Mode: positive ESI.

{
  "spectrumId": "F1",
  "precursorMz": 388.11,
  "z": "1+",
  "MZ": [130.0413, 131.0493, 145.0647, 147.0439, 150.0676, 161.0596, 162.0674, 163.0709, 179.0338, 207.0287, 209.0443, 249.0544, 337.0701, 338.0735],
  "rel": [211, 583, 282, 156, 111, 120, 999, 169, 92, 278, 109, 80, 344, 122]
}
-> Likely Cleomiscosin A, COc1cc(C2Oc3c(OC)cc4ccc(=O)oc4c3OC2CO)ccc1O or a close isomer (C20H18O8, [M+H]+). What was isolated is the M+1 isotope of that ion. RT 3.0 min.

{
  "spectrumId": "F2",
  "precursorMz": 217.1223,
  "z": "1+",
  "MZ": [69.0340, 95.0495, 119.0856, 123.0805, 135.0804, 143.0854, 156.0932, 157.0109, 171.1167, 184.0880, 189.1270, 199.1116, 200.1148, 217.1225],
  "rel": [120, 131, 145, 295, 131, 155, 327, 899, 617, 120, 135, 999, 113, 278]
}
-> Fragments with one fitting formula: 171.1167 C13H15+, 143.0854 C11H11+, 123.0805 C8H11O+, 119.0856 C9H11+, 95.0495 C6H7O+, 69.0340 C4H5O+. No formula scored well. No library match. RT 3.0 min.

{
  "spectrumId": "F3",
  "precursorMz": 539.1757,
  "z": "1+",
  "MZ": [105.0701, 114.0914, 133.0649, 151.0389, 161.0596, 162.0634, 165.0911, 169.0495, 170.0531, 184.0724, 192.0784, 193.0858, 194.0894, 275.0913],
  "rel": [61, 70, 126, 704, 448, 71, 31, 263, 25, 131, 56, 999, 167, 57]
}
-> Fragments with one fitting formula: 114.0914 C6H12NO+, 105.0701 C8H9+. No formula scored well. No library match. RT 3.0 min.

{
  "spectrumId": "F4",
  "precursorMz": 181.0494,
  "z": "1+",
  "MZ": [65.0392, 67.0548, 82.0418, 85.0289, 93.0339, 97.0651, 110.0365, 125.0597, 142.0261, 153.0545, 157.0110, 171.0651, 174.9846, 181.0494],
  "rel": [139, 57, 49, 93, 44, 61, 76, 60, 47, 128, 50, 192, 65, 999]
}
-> Fragments with one fitting formula: 125.0597 C7H9O2+, 97.0651 C6H9O+, 93.0339 C6H5O+, 85.0289 C4H5O2+, 67.0548 C5H7+, 65.0392 C5H5+. No formula scored well. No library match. RT 3.0 min.

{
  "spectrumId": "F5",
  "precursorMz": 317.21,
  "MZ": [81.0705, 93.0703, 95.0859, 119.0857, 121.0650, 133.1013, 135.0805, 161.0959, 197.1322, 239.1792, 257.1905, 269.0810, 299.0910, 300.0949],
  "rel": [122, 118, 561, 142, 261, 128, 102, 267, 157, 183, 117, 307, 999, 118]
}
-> Fragments with one fitting formula: 135.0805 C9H11O+, 121.0650 C8H9O+, 119.0857 C9H11+, 95.0859 C7H11+, 93.0703 C7H9+, 81.0705 C6H9+. No formula scored well. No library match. RT 3.1 min.

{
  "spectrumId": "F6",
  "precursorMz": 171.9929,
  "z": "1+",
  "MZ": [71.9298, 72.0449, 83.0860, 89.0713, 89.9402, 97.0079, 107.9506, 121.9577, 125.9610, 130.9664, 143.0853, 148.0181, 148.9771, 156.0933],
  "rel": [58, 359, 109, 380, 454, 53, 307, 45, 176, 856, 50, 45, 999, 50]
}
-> Reads as inorganic or metal-containing ion. RT 3.1 min.

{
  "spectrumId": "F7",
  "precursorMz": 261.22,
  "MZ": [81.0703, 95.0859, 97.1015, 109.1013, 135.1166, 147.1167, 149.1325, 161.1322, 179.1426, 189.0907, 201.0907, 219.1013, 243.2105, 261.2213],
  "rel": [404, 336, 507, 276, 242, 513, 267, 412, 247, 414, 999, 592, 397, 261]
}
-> Fragments with one fitting formula: 109.1013 C8H13+, 97.1015 C7H13+, 95.0859 C7H11+, 81.0703 C6H9+. No formula scored well. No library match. RT 3.1 min.

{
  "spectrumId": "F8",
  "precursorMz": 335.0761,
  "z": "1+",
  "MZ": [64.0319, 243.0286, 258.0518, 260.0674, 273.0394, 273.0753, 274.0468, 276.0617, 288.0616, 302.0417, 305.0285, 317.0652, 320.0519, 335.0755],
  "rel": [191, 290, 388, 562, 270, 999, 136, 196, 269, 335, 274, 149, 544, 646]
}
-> No formula scored well. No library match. RT 3.1 min.

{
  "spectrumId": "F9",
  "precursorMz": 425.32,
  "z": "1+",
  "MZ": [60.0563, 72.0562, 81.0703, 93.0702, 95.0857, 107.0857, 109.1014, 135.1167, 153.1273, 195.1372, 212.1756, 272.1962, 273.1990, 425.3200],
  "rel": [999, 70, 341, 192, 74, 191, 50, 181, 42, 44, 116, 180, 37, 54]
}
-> Ion C23H42N3O4+, likely [M+H]+ of C23H41N3O4; structure open. What was isolated is the M+1 isotope of that ion. RT 3.1 min.

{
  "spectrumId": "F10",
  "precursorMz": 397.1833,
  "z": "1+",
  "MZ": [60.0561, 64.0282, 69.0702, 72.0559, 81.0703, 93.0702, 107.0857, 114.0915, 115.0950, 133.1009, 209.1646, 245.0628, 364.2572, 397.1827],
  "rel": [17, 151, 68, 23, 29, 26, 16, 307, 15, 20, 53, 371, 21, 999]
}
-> Fragments with one fitting formula: 114.0915 C6H12NO+, 93.0702 C7H9+, 81.0703 C6H9+, 72.0559 C2H6N3+, 69.0702 C5H9+. No formula scored well. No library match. RT 3.1 min.

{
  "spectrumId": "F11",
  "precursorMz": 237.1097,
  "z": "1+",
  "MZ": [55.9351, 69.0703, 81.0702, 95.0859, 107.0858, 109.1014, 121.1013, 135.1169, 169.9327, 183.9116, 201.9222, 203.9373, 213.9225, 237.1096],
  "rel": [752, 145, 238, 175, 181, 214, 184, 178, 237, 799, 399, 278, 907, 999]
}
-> Reads as inorganic or metal-containing ion. RT 3.1 min.

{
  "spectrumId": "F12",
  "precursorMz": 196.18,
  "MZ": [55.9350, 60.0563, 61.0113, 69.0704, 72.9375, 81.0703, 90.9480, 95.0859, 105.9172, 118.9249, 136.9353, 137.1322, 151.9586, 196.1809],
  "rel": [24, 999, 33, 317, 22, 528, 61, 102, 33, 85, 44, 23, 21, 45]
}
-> Fragments with one fitting formula: 95.0859 C7H11+, 81.0703 C6H9+, 69.0704 C5H9+. No formula scored well. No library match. RT 3.1 min.

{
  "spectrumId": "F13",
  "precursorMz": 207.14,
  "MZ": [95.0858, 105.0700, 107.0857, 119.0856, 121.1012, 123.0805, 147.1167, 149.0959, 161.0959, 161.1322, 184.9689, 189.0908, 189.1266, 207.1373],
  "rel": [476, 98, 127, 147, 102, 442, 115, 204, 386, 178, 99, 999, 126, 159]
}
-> Fragments with one fitting formula: 119.0856 C9H11+, 107.0857 C8H11+, 105.0700 C8H9+, 95.0858 C7H11+. No formula scored well. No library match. RT 3.1 min.

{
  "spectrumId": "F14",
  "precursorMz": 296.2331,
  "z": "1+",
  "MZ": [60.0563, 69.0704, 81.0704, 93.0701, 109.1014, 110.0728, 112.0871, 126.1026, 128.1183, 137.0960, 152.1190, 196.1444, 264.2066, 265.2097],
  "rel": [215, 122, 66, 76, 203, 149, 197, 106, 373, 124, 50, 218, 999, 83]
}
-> Fragments with one fitting formula: 128.1183 C6H14N3+, 126.1026 C6H12N3+, 112.0871 C5H10N3+, 109.1014 C8H13+, 93.0701 C7H9+, 81.0704 C6H9+, 69.0704 C5H9+. No formula scored well. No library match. RT 3.1 min.

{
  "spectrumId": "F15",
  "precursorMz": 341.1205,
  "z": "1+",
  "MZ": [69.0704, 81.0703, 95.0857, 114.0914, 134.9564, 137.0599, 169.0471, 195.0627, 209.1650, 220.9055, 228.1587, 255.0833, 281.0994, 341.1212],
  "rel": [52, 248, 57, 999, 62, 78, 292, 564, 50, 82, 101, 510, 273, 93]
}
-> Fragments with one fitting formula: 114.0914 C6H12NO+, 95.0857 C7H11+, 81.0703 C6H9+, 69.0704 C5H9+. No formula scored well. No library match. RT 3.1 min.

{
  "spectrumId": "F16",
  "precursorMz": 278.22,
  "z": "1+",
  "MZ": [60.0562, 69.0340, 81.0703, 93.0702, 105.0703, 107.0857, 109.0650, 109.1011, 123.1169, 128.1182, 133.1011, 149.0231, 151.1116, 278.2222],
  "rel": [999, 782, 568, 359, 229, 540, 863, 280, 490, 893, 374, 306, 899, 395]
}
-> Fragments with one fitting formula: 128.1182 C6H14N3+, 109.1011 C8H13+, 81.0703 C6H9+, 69.0340 C4H5O+. No formula scored well. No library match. RT 3.2 min.

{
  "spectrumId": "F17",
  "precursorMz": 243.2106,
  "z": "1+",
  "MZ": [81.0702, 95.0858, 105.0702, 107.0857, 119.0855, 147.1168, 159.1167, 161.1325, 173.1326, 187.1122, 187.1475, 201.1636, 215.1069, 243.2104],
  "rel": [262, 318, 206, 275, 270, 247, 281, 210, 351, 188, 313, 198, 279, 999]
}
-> Fragments with one fitting formula: 173.1326 C13H17+, 119.0855 C9H11+, 107.0857 C8H11+, 105.0702 C8H9+, 95.0858 C7H11+, 81.0702 C6H9+. No formula scored well. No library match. RT 3.2 min.

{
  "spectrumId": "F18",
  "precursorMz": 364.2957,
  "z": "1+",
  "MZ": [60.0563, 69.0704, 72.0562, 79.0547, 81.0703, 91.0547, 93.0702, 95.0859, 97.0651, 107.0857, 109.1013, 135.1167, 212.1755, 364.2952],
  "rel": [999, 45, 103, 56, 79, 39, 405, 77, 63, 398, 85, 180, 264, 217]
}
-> Fragments with one fitting formula: 109.1013 C8H13+, 107.0857 C8H11+, 97.0651 C6H9O+, 95.0859 C7H11+, 93.0702 C7H9+, 81.0703 C6H9+, 79.0547 C6H7+. No formula scored well. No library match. RT 3.2 min.

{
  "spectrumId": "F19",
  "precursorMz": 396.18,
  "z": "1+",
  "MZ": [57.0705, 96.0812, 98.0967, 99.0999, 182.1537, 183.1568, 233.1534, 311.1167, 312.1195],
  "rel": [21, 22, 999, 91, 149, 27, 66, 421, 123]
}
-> Best ion formula, uncertain: C18H27N4O4S+. What was isolated is the M+1 isotope of that ion. RT 3.2 min.

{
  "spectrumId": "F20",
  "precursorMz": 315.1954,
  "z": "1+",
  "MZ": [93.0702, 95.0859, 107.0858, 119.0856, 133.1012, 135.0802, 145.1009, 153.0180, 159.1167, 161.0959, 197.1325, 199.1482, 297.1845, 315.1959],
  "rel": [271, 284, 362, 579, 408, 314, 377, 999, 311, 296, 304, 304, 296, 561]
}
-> Fragments with one fitting formula: 119.0856 C9H11+, 107.0858 C8H11+, 95.0859 C7H11+, 93.0702 C7H9+. No formula scored well. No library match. RT 3.2 min.

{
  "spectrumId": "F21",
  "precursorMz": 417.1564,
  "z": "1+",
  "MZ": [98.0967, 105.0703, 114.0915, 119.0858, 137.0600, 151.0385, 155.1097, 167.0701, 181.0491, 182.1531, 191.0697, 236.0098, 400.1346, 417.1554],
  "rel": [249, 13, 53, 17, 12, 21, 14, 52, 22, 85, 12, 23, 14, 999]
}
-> Fragments with one fitting formula: 119.0858 C9H11+, 114.0915 C6H12NO+, 105.0703 C8H9+, 98.0967 C6H12N+. No formula scored well. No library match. RT 3.2 min.

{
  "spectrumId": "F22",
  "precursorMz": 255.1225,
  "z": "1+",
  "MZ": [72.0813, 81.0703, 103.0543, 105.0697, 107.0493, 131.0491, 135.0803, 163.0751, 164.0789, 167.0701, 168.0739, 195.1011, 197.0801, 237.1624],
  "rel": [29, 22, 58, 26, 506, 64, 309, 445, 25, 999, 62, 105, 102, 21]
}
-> Fragments with one fitting formula: 107.0493 C7H7O+, 103.0543 C8H7+. No formula scored well. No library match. RT 3.2 min.

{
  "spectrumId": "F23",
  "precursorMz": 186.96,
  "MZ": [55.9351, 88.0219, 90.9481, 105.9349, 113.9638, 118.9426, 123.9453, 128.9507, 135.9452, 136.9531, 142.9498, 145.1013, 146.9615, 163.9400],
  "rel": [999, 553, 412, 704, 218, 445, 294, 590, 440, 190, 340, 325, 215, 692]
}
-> Reads as inorganic or metal-containing ion. RT 3.2 min.

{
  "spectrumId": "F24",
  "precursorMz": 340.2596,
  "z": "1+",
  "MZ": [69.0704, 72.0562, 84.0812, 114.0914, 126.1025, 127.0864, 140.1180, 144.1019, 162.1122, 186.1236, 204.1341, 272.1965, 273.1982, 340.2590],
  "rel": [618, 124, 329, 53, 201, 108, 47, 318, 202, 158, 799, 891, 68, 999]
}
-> Fragments with one fitting formula: 140.1180 C7H14N3+, 126.1025 C6H12N3+, 114.0914 C6H12NO+, 84.0812 C5H10N+, 69.0704 C5H9+. No formula scored well. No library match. RT 3.2 min.

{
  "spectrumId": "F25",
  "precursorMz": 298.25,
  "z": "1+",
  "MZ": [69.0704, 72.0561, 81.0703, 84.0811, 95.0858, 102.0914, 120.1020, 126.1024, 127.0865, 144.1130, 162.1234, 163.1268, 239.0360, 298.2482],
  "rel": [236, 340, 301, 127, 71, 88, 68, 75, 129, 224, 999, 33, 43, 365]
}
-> Fragments with one fitting formula: 162.1234 C6H16N3O2+, 144.1130 C6H14N3O+, 126.1024 C6H12N3+, 120.1020 C5H14NO2+, 102.0914 C5H12NO+, 95.0858 C7H11+, 84.0811 C5H10N+, 81.0703 C6H9+, 69.0704 C5H9+. No formula scored well. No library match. RT 3.2 min.

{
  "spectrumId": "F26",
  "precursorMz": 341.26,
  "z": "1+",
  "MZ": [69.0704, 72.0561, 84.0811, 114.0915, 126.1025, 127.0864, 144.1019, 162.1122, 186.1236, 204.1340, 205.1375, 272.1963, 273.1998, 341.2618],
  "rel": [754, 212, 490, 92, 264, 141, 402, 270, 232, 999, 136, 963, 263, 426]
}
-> Fragments with one fitting formula: 126.1025 C6H12N3+, 114.0915 C6H12NO+, 84.0811 C5H10N+, 69.0704 C5H9+. No formula scored well. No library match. RT 3.2 min.

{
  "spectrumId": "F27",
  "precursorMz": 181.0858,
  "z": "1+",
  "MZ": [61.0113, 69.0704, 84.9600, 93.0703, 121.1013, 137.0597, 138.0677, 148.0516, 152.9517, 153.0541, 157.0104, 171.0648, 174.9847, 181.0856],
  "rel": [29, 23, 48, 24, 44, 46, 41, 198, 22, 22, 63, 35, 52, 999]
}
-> Fragments with one fitting formula: 93.0703 C7H9+, 69.0704 C5H9+. No formula scored well. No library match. RT 3.2 min.

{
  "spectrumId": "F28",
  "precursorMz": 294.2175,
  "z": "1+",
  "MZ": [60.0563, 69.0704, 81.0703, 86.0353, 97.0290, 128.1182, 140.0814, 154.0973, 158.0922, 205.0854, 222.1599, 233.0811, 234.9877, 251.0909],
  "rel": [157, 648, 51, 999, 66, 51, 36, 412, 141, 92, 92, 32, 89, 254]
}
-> Fragments with one fitting formula: 158.0922 C6H12N3O2+, 154.0973 C7H12N3O+, 128.1182 C6H14N3+, 97.0290 C5H5O2+, 81.0703 C6H9+, 69.0704 C5H9+. No formula scored well. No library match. RT 3.3 min.

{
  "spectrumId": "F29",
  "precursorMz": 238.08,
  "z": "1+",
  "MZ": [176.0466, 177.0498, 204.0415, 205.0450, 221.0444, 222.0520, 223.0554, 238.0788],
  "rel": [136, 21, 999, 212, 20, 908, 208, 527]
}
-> Ion C12H13O5+, likely [M+H]+ of C12H12O5; structure open. What was isolated is the M+1 isotope of that ion. RT 3.3 min.

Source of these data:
Sample origin: Euphorbiaceae
Mass spectrometer: Q-Exactive Plus
Preparation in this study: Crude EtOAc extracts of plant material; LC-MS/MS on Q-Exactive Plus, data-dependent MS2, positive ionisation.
Extract: ethyl acetate
Setting: New Caledonia
Method: Q-Exactive Plus, ddMS2, positive mode
Material: plant crude extract
Dataset: New Caledonian Euphorbiaceae part2
Repository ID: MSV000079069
